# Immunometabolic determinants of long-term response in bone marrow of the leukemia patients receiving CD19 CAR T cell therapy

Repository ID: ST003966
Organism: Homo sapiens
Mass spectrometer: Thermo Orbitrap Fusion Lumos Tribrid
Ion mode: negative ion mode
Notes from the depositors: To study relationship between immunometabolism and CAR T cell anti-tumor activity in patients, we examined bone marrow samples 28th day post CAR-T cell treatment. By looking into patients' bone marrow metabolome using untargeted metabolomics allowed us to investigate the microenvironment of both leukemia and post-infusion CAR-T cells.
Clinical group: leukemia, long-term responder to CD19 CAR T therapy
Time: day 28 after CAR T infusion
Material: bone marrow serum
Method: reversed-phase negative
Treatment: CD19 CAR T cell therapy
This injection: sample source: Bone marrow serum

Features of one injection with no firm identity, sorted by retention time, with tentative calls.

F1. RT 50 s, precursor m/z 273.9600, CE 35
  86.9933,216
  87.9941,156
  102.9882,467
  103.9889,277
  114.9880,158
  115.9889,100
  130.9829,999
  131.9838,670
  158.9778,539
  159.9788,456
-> Likely inorganic or metal-containing ion. Confidence 0.80.

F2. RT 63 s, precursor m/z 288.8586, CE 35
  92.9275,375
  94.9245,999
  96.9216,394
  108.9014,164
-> Likely inorganic or metal-containing ion. Confidence 0.80.

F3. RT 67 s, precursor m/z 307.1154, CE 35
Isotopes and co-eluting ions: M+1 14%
  59.0134,276 C2H3O2-
  71.0134,173 C3H3O2-
  82.0293,529 C4H4NO-
  84.0450,310 C4H6NO-
  94.9245,296
  130.0503,171 C5H8NO3-
  143.0818,224 C6H11N2O2-
  145.0611,417 C5H9N2O3-
  180.0869,324 C6H14NO5-
  187.0716,999 C7H11N2O4-
-> Ion C11H19N2O8-, likely [M-H]- of C11H20N2O8; structure open. Confidence 0.83.
Candidates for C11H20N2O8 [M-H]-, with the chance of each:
  NC(CCC(=O)NC(C=O)C(O)C(O)C(O)CO)C(=O)O 11%
  NC(=O)CCC(NC1OC(CO)C(O)C(O)C1O)C(=O)O 9%
  NC(=O)CCC(NC(C=O)C(O)C(O)C(O)CO)C(=O)O (in silico) 3%
  none of these 77%

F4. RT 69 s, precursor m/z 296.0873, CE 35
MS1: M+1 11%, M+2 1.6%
  94.9244,82
  127.0506,188 C5H7N2O2-
  128.0346,999 C5H6NO3-
  134.8940,110
  150.0164,176 C5H5NNaO3-
  167.0431,122 C5H8N2NaO3-
  168.0268,85 C5H7NNaO4-
  234.0853,59 C9H13N3NaO3- (CH2O3 lost)
  278.0742,63 C10H13N3NaO5- (H2O lost)
  296.0853,72 C10H15N3NaO6- (precursor)
-> Tentatively gamma-Glutamylglutamine, NC(=O)CCC(NC(=O)CCC(N)C(=O)O)C(=O)O (C10H17N3O6, [M+Na-2H]-). This ion alone may not settle the call. Confidence 0.57.

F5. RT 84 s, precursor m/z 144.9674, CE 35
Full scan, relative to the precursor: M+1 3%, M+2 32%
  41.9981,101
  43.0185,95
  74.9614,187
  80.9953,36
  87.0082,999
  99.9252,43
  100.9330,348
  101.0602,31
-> Best ion formula, uncertain: C3HClF3O-. The call may need more than this one scan. Some main peaks are unassigned, so the spectrum may be mixed.

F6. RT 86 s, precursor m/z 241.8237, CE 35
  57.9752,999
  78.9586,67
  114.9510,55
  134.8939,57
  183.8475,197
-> Likely inorganic or metal-containing ion. Confidence 0.65.

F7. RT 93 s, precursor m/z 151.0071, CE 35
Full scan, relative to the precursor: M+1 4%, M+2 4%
  79.9569,35
  80.9647,999 HO3S- (C4H6O lost)
  86.0508,56
  88.0665,142
  106.0770,97
-> [M-H]- of C4H8O4S, probably 3-oxobutane-1-sulfonic acid, CC(=O)CCS(=O)(=O)O. Class: Organic sulfonic acids and derivatives. Confidence 0.74.
Candidates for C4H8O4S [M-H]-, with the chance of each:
  3-oxobutane-1-sulfonic acid, CC(=O)CCS(=O)(=O)O 74%
  none of these 26%

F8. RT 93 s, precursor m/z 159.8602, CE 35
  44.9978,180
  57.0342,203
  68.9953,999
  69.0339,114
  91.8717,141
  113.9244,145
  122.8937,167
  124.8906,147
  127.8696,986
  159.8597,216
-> Likely inorganic or metal-containing ion. Confidence 0.80.

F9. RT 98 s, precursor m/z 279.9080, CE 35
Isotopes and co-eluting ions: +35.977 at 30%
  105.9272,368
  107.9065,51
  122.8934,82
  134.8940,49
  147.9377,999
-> Likely inorganic or metal-containing ion. Confidence 0.80.

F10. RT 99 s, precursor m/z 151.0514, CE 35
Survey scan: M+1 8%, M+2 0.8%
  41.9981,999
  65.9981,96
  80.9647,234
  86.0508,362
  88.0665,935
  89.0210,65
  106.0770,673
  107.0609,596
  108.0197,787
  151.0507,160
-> Ion C7H7N2O2-, likely [M-H]- of C7H8N2O2; structure open. Some main peaks are unassigned, so the spectrum may be mixed.

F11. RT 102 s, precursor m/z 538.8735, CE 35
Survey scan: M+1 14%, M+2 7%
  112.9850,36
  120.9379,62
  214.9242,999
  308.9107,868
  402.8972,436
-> Likely inorganic or metal-containing ion. Confidence 0.80.

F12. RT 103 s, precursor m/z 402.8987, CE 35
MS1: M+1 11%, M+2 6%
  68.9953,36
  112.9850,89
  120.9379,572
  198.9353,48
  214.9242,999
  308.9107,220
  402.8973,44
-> Likely inorganic or metal-containing ion. Confidence 0.80.

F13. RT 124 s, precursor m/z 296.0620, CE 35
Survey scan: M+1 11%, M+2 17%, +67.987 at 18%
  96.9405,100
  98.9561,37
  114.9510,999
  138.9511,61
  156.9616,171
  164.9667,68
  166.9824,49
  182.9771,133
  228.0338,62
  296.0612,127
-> Likely inorganic or metal-containing ion. Confidence 0.65.

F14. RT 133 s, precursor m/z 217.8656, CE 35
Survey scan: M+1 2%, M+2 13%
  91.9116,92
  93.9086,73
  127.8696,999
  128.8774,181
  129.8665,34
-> Likely inorganic or metal-containing ion. Confidence 0.80.

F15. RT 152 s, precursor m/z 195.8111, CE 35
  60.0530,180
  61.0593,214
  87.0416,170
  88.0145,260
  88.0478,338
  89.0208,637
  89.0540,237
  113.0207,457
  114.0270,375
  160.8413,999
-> Unassigned.

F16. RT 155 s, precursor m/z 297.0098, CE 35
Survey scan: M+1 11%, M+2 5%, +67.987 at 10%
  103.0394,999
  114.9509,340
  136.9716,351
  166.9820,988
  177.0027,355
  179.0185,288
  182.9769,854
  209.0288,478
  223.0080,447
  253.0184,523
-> Precursor loses CO2 to 253.0184, C2H2O3 to 223.0080. Ranked ion formulas (unconfirmed): C8H9O12- (87% of fragment height). The first would be C8H10O12 as [M-H]-. Under C8H9O12-: fragment formulas: 253.0184 C7H9O10-, 223.0080 C6H7O9-, 209.0288 C6H9O8-, 182.9769 C3H3O9-, 179.0185 C5H7O7-, 177.0027 C5H5O7-, 166.9820 C3H3O8-, 136.9716 C2HO7-, 103.0394 C4H7O3-.

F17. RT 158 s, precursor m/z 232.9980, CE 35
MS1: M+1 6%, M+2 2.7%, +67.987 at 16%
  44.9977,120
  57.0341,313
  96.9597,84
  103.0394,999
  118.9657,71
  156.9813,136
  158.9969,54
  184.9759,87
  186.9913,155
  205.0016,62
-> Precursor loses CH2O2 to 186.9913. Ranked ion formulas (unconfirmed): C4H11O7P2- (64% of fragment height).

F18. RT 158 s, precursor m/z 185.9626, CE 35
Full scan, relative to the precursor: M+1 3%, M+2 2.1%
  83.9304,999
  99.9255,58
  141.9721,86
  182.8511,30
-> Likely inorganic or metal-containing ion. Confidence 0.80.

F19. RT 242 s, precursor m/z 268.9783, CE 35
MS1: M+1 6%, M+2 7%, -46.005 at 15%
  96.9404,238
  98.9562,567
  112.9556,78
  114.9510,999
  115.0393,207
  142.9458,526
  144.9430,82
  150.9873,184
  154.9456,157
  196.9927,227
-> Likely inorganic or metal-containing ion. Confidence 0.80.

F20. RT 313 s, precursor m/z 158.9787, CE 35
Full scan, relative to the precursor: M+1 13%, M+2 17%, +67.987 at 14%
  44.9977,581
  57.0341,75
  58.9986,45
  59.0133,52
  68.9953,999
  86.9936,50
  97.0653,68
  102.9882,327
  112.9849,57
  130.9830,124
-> Likely magnesium adduct ion: MgC4H2NO3Na-. Confidence 0.52.

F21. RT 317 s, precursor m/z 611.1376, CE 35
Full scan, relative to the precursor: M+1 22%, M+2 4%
  78.9585,343 O3P-
  96.9692,85 H2O4P-
  133.0149,144
  134.0465,999 C5H4N5-
  150.0414,791 C5H4N5O-
  192.9898,120 C5H6O6P-
  211.0002,382 C5H8O7P-
  362.0493,73
  476.0789,44
  611.1351,126 C20H24N10O11P- (precursor)
-> [M-H]- of C20H25N10O11P; a weak lead is Nc1nc2c(ncn2C2OC(COP(=O)(O)OC3C(CO)OC(n4cnc5c(N)ncnc54)C3O)C(O)C2O)c(=O)[nH]1 or something close to it. Confidence 0.53.
Candidates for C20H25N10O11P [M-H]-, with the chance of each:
  Nc1nc2c(ncn2C2OC(COP(=O)(O)OC3C(CO)OC(n4cnc5c(N)ncnc54)C3O)C(O)C2O)c(=O)[nH]1 24%
  Nc1nc2c(ncn2C2OC(CO)C(O)C2OP(=O)(O)OCC2OC(n3cnc4c(N)ncnc43)C(O)C2O)c(=O)[nH]1 17%
  Nc1nc2c(ncn2C2OC(CO)C(OP(=O)(O)OCC3OC(n4cnc5c(N)ncnc54)C(O)C3O)C2O)c(=O)[nH]1 11%
  none of these 48%

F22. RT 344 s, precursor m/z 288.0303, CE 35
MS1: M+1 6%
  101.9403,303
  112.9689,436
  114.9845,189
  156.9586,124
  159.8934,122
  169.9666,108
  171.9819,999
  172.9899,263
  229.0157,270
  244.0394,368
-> Likely inorganic or metal-containing ion. Confidence 0.65.

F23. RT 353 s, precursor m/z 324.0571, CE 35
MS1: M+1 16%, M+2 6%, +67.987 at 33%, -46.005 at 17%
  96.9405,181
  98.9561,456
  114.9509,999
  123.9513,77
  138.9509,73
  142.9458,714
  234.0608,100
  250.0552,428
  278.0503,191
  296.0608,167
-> Likely inorganic or metal-containing ion. Confidence 0.80.

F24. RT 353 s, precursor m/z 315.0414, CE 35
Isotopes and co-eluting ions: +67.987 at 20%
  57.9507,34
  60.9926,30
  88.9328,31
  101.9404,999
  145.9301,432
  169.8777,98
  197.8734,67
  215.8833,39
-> Likely inorganic or metal-containing ion. Confidence 0.80.

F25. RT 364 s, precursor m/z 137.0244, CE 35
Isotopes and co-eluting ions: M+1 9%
  44.9977,999 CHO2- (C6H4O lost)
  93.0340,752 C6H5O- (CO2 lost)
-> Ion C7H5O3-, likely [M-H]- of C7H6O3; structure open. Confidence 0.87.
Candidates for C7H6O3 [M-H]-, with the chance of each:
  Salicylic acid, O=C(O)c1ccccc1O 15%
  4-oxocyclohexa-2,5-diene-1-carboxylic acid, O=C1C=CC(C(=O)O)C=C1 15%
  none of these 70%

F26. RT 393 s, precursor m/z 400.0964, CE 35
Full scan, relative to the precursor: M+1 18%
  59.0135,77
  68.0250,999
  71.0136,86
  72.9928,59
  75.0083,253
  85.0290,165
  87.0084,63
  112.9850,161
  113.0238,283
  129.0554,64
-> Unassigned.

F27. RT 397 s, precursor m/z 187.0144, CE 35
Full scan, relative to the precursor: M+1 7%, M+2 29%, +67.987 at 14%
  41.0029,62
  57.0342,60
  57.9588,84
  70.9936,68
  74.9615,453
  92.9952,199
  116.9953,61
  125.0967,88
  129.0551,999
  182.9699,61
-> No annotation.

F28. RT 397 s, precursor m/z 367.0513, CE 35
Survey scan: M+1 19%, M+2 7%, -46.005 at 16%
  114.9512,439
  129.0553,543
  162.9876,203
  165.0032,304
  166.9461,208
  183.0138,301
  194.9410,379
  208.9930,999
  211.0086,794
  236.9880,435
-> Ranked ion formulas (unconfirmed): C12H15O13- (63% of fragment height). Under C12H15O13-: fragment formulas: 236.9880 C6H5O10-, 211.0086 C5H7O9-, 208.9930 C5H5O9-, 183.0138 C4H7O8-, 165.0032 C4H5O7-, 162.9876 C4H3O7-, 129.0553 C6H9O3-.

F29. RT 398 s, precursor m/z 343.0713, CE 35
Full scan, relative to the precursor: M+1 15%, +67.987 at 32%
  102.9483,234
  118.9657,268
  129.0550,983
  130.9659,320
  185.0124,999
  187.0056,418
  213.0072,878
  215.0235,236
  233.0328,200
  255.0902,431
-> No confident match or formula.

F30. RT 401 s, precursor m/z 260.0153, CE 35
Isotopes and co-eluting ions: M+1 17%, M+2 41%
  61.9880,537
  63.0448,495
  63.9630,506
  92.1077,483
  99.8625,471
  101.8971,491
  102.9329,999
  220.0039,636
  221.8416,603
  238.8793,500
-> Likely inorganic or metal-containing ion. Confidence 0.65.

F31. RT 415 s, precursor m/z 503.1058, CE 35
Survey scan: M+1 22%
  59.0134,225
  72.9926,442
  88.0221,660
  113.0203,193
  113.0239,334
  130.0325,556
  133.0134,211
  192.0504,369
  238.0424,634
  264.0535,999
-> Not annotated.

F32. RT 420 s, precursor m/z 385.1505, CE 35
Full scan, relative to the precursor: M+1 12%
  59.0134,342 C2H3O2-
  68.9953,344
  71.0135,187 C3H3O2-
  72.9926,303 C2HO3-
  85.0290,251 C4H5O2-
  87.0082,133 C3H3O3-
  112.9850,999
  113.0237,408 C5H5O3-
  174.9178,141
  193.0347,141 C6H9O7-
-> Best ion formula, uncertain: C18H25O9-. The call may need more than this one scan. Confidence 0.73.
Candidates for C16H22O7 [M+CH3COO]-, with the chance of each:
  Eugenyl glucoside, C=CCc1ccc(OC2OC(CO)C(O)C(O)C2O)c(OC)c1 11%
  none of these 89%

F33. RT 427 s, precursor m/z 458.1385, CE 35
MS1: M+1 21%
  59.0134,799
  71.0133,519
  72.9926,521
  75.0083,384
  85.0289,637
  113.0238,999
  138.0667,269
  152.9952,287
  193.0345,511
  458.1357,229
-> Unassigned.

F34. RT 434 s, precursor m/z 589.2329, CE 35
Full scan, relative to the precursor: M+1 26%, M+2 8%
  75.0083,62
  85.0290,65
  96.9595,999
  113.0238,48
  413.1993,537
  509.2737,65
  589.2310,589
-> Precursor loses C6H8O6 to 413.1993. Ranked ion formulas (unconfirmed): C27H41O12S- (70% of fragment height).
